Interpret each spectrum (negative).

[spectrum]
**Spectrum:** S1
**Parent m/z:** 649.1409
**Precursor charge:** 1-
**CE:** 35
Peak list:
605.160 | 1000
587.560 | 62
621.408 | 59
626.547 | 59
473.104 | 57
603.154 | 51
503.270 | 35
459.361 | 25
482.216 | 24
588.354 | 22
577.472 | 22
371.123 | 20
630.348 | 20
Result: Tentative formulas, best first: C21H35N2O17P2-, score 0.18. It comes off at 76.8 min.

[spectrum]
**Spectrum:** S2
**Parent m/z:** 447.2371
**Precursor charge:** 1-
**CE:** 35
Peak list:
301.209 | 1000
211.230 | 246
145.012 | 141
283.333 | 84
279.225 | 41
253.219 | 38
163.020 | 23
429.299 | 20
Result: Best ion formula, uncertain: C25H35O7-. This scan alone may not settle the call. Much of the strong signal is not assigned to this ion. It comes off at 76.0 min.

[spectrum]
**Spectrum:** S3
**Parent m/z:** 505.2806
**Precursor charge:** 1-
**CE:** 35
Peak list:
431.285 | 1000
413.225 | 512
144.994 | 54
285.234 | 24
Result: Best ion formula, uncertain: C28H41O8-. This scan alone may not settle the call. Much of the strong signal is not assigned to this ion. It comes off at 77.0 min.

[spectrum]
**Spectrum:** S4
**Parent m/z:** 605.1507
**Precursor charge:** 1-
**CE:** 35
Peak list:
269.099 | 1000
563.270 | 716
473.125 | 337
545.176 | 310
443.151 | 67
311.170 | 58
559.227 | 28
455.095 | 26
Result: Best ion formula, uncertain: C28H29O15-. This scan alone may not settle the call. It comes off at 77.0 min.

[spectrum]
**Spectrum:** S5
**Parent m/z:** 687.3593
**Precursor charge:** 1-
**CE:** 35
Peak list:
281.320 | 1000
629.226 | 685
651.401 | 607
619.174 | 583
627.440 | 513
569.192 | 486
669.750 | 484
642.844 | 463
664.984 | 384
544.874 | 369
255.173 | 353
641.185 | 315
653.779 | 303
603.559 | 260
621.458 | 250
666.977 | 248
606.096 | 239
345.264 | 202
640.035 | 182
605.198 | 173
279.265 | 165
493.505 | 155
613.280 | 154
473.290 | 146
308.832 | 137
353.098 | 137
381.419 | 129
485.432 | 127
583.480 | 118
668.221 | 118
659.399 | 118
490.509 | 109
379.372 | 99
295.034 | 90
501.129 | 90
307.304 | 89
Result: Best ion formula, uncertain: C34H55O14-. Much of the strong signal is not assigned to this ion. It comes off at 76.0 min.

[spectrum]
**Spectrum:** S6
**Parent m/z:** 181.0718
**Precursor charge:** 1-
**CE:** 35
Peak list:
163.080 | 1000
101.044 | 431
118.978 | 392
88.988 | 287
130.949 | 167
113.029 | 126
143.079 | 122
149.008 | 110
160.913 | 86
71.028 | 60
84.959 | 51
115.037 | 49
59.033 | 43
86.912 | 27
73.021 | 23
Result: Best ion formula, uncertain: C6H13O6-. Much of the strong signal is not assigned to this ion. The spectrum may be mixed. It comes off at 77.0 min.

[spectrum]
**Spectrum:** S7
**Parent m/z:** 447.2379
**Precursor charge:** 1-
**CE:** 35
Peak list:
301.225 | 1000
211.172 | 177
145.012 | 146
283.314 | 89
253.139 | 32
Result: Best ion formula, uncertain: C25H35O7-. This scan alone may not settle the call. It comes off at 76.1 min.

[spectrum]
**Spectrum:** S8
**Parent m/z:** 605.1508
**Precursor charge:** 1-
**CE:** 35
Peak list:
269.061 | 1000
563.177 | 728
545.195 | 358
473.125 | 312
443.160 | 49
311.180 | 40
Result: Best ion formula, uncertain: C28H29O15-. This scan alone may not settle the call. It comes off at 76.3 min.
Annotated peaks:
- 473.125 C27H21O8-
Chance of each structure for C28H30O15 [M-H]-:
- 6''-Acetylapiin, CC(=O)OCC1OC(Oc2cc(O)c3c(=O)cc(-c4ccc(O)cc4)oc3c2)C(OC2OCC(O)(CO)C2O)C(O)C1O: 0.06
- CC(=O)OCC1OC(Oc2cc3c(c(O)c2C)C(=O)c2ccc(O)cc2C3=O)C(OC2OCC(O)C(O)C2O)C(O)C1O: 0.04
- CC(=O)OC1C(Oc2cc(O)c3c(=O)cc(-c4ccc(O)cc4)oc3c2)OC(COC2OCC(O)(CO)C2O)C(O)C1O: 0.04
- none of these: 0.86

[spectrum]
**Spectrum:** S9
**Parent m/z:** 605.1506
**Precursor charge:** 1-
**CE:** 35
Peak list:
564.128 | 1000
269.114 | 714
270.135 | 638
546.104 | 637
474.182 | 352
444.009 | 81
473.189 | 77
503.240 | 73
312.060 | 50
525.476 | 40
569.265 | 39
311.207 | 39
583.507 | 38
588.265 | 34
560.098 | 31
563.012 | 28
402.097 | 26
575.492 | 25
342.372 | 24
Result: Best ion formula, uncertain: C28H29O15-. This scan alone may not settle the call. Much of the strong signal is not assigned to this ion. It comes off at 76.6 min.

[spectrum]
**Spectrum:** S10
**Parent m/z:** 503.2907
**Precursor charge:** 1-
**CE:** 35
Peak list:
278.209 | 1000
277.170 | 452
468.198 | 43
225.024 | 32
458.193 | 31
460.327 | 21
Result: Tentative formulas, best first: C23H43N4O6S-, score 0.09. It comes off at 76.7 min.

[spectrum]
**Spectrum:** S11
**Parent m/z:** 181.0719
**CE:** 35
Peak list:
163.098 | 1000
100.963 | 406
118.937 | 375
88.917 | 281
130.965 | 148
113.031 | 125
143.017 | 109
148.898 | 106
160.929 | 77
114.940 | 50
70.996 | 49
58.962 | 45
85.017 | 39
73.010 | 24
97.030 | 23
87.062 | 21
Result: Best ion formula, uncertain: C6H13O6-. Much of the strong signal is not assigned to this ion. It comes off at 76.4 min.

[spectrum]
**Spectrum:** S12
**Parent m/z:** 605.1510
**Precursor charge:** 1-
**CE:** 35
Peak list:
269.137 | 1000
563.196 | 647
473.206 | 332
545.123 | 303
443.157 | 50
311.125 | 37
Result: Best ion formula, uncertain: C28H29O15-. This scan alone may not settle the call. Much of the strong signal is not assigned to this ion. It comes off at 76.4 min.

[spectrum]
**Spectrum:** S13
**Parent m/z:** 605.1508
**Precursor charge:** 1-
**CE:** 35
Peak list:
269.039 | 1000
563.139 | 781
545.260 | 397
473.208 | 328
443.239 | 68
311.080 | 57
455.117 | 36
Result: Best ion formula, uncertain: C28H29O15-. This scan alone may not settle the call. It comes off at 76.9 min.
Annotated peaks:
- 563.139 C26H27O14- (loss of C2H2O)
Chance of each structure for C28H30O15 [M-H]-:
- CC(=O)OC1C(Oc2cc(O)c3c(=O)cc(-c4ccc(O)cc4)oc3c2)OC(COC2OCC(O)(CO)C2O)C(O)C1O: 0.09
- 6''-Acetylapiin, CC(=O)OCC1OC(Oc2cc(O)c3c(=O)cc(-c4ccc(O)cc4)oc3c2)C(OC2OCC(O)(CO)C2O)C(O)C1O: 0.06
- none of these: 0.85

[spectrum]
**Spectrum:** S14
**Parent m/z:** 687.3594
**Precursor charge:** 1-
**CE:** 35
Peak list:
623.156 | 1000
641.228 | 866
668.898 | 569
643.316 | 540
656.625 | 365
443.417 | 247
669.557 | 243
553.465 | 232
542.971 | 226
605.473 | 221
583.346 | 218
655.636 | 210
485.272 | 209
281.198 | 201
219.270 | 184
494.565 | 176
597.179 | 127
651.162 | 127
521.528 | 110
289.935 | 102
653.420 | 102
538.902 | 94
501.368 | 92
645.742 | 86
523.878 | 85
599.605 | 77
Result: Best ion formula, uncertain: C34H55O14-. Much of the strong signal is not assigned to this ion. It comes off at 76.8 min.

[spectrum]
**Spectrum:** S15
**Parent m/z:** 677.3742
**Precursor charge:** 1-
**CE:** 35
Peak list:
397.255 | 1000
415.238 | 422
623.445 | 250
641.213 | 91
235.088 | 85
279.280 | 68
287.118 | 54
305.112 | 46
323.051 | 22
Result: Tentative formulas, best first: C41H52F3N2OS-, score 0.21. It comes off at 76.2 min.

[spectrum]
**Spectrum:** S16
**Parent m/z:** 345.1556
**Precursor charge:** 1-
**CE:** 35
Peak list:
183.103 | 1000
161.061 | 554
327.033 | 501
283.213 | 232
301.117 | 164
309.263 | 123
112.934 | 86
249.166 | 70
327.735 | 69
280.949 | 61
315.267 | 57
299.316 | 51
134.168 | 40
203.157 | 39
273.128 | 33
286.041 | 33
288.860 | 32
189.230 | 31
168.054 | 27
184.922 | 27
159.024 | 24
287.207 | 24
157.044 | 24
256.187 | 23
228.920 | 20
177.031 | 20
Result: Best ion formula, uncertain: C16H25O8-. It comes off at 76.8 min.
Annotated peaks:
- 161.061 C10H9O2-
- 183.103 C10H15O3-

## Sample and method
Listed for the study as a whole: Petroselinum crispum, blank sample
Acquired on: LTQ-FT (Thermo Fisher Scientific)
Sample metadata: treatment: greenhouse grown, 15N labeled; organism: Petroselinum crispum; tissue: shoot
Title: LC-MS analysis of parsley
